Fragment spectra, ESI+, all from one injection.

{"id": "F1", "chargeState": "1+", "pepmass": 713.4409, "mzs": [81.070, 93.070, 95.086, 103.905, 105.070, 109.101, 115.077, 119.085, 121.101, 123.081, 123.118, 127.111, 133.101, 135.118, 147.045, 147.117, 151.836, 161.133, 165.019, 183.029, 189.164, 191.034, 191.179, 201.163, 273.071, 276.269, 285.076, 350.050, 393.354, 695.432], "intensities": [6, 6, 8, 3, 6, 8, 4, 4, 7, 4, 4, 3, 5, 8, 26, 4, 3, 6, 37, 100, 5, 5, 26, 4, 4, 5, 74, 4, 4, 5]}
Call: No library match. Formula candidates: C45H61O7+ (score 0.76, explains 94%); C37H65N2O9S+ (score 0.17, explains 97%). The first would be C45H60O7 as [M+H]+. Under C45H61O7+: assigned ions: 695.432 C45H59O6+, 285.076 C16H13O5+, 191.179 C14H23+, 191.034 C10H7O4+, 189.164 C14H21+, 183.029 C8H7O5+, 165.019 C8H5O4+, 161.133 C12H17+, 147.117 C11H15+, 147.045 C9H7O2+, 135.118 C10H15+, 133.101 C10H13+, 123.118 C9H15+, 121.101 C9H13+, 109.101 C8H13+, 105.070 C8H9+, 95.086 C7H11+, 93.070 C7H9+, 81.070 C6H9+. Eluted at 861 s.

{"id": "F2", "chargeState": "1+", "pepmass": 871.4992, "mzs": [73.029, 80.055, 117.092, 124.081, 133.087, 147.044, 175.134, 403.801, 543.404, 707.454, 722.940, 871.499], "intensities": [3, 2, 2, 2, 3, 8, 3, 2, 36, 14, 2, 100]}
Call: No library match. Formula: undetermined. Fragments with one fitting formula: 133.087 C6H13O3+, 117.092 C6H13O2+, 73.029 C3H5O2+. Eluted at 843 s.

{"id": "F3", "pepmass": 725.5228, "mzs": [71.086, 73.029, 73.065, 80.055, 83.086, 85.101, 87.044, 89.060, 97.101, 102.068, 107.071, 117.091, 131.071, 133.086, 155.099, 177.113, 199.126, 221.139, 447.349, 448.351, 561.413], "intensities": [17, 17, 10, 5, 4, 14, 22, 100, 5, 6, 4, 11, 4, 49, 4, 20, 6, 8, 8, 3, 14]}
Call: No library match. Formula candidates: C41H73O10+ (score 0.18, explains 91%). Fragments with one fitting formula: 133.086 C6H13O3+, 117.091 C6H13O2+, 89.060 C4H9O2+, 87.044 C4H7O2+, 85.101 C6H13+, 73.065 C4H9O+, 73.029 C3H5O2+, 71.086 C5H11+. Commonly read as 133.086 (polyethylene glycol unit), 89.060 (polyethylene glycol unit), though other structures fit. Eluted at 814 s.

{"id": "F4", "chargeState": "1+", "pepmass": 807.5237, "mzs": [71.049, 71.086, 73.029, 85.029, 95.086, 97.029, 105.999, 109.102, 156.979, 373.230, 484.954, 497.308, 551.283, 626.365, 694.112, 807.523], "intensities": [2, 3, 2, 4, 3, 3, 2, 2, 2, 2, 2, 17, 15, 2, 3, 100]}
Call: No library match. Formula: undetermined. Fragments with one fitting formula: 109.102 C8H13+, 97.029 C5H5O2+, 95.086 C7H11+, 85.029 C4H5O2+, 73.029 C3H5O2+, 71.086 C5H11+, 71.049 C4H7O+. Eluted at 917 s.

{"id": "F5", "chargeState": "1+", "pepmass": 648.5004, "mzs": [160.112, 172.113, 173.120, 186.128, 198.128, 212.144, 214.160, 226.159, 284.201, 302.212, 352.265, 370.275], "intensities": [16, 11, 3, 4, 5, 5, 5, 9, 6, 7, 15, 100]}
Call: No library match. Formula candidates: C42H66NO4+ (score 0.30, explains 96%). Fragments with one fitting formula: 172.113 C12H14N+, 160.112 C11H14N+. Eluted at 865 s.

{"id": "F6", "chargeState": "1+", "pepmass": 654.6045, "mzs": [79.054, 81.070, 95.086, 109.102, 119.085, 129.827, 133.101, 234.219, 262.254, 263.237, 280.264, 298.272, 326.943, 530.252, 576.487, 618.585, 636.594, 654.610], "intensities": [6, 13, 10, 8, 6, 5, 8, 7, 57, 7, 37, 9, 7, 7, 7, 15, 100, 9], "annotation": ["C6H7+", "C6H9+", "C7H11+", "C8H13+", "C9H11+", "", "C10H13+", "", "C18H32N+", "C18H31O+", "C18H34NO+", "", "", "", "", "C40H76NO3+ (loss of 2 H2O)", "C40H78NO4+ (loss of H2O)", "precursor"]}
Call: A weak lead: Cer 40:1;O4, C40H79NO5, [M+H]+. Eluted at 906 s.

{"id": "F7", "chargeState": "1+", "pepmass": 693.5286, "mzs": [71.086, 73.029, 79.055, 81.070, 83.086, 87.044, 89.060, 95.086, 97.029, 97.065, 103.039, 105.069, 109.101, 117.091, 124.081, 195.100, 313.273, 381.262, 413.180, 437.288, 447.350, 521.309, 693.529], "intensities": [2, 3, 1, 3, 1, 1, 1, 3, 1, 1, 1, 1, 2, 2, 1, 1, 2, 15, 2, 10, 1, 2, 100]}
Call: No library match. Formula candidates: C39H74NaO8+ (score 0.11, explains 87%). Fragments with one fitting formula: 117.091 C6H13O2+, 109.101 C8H13+, 97.065 C6H9O+, 95.086 C7H11+, 89.060 C4H9O2+, 83.086 C6H11+, 81.070 C6H9+, 73.029 C3H5O2+, 71.086 C5H11+. Eluted at 820 s.

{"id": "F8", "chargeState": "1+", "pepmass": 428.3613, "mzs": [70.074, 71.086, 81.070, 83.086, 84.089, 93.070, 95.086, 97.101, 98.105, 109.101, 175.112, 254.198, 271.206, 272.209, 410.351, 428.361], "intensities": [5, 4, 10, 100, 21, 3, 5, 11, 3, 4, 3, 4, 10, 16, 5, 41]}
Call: Best ion formula, uncertain: C29H47O2+. The selected precursor is its M+1 isotope peak. Eluted at 826 s.

{"id": "F9", "pepmass": 425.3402, "mzs": [71.086, 81.070, 83.086, 93.070, 95.086, 97.101, 107.086, 109.102, 119.085, 121.101, 123.042, 123.117, 133.102, 135.117, 137.059, 147.117, 149.133, 161.133, 175.112, 269.190, 287.201], "intensities": [6, 13, 100, 5, 10, 11, 5, 10, 4, 6, 6, 4, 5, 7, 5, 5, 3, 4, 4, 14, 9], "annotation": ["C5H11+", "C6H9+", "C6H11+", "C7H9+", "C7H11+", "C7H13+", "C8H11+", "C8H13+", "C9H11+", "C9H13+", "", "", "C10H13+", "C10H15+", "C8H9O2+", "C11H15+", "", "", "C12H15O+", "C19H25O+", "C19H27O2+"]}
Call: Likely formula C29H44O2 ([M+H]+, ion C29H45O2+). Eluted at 828 s.
Chance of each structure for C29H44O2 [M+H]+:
stigmasta-4,22-diene-3,6-dione, CCC(C=CC(C)C1CCC2C3CC(=O)C4=CC(=O)CCC4(C)C3CCC12C)C(C)C 43%
CCC(C=CC(C)C1CCC2C3CC=C4CC(=O)CCC4(C)C3C(=O)CC12C)C(C)C 6%
none of these 51%

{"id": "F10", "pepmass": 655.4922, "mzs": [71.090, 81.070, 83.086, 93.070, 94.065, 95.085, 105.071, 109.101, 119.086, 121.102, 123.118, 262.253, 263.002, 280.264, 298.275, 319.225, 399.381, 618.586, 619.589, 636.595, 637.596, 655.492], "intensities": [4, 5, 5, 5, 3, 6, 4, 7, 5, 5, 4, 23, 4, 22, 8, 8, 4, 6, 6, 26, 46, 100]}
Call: Best ion formula, uncertain: C39H68NaO6+. A better scan would help confirm this. Some main peaks are unassigned, so the spectrum may be mixed. Eluted at 883 s.

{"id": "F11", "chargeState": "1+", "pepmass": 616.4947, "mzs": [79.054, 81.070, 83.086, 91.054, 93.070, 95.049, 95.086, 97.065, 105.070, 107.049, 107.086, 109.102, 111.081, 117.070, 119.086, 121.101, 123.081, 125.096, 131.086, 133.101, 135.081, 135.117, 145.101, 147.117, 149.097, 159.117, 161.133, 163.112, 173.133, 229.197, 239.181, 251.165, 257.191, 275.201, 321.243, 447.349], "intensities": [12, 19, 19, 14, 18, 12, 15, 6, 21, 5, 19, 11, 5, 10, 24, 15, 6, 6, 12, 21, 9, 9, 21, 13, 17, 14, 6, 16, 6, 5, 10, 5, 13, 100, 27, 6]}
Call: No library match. Formula candidates: C38H66NO5+ (score 0.86, explains 100%). The first would be C38H62O5 as [M+NH4]+. Under C38H66NO5+: assigned ions: 447.349 C28H47O4+, 321.243 C20H33O3+, 275.201 C18H27O2+, 257.191 C18H25O+, 251.165 C15H23O3+, 239.181 C18H23+, 173.133 C13H17+, 163.112 C11H15O+, 161.133 C12H17+, 159.117 C12H15+, 149.097 C10H13O+, 147.117 C11H15+, 145.101 C11H13+, 135.117 C10H15+, 135.081 C9H11O+, 133.101 C10H13+, 131.086 C10H11+, 125.096 C8H13O+, 123.081 C8H11O+, 121.101 C9H13+, 119.086 C9H11+, 117.070 C9H9+, 111.081 C7H11O+, 109.102 C8H13+, 107.086 C8H11+, 107.049 C7H7O+, 105.070 C8H9+, 97.065 C6H9O+, 95.086 C7H11+, 95.049 C6H7O+, 93.070 C7H9+, 91.054 C7H7+, 83.086 C6H11+, 81.070 C6H9+, 79.054 C6H7+. Eluted at 856 s.

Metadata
Organism listed for the study: Solanum lycopersicum
MS platform: Q Exactive
Method: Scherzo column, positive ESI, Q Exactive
Extract: methanol-water (1:1)
Title: Tomato Endophyte Positive Mode
Accession: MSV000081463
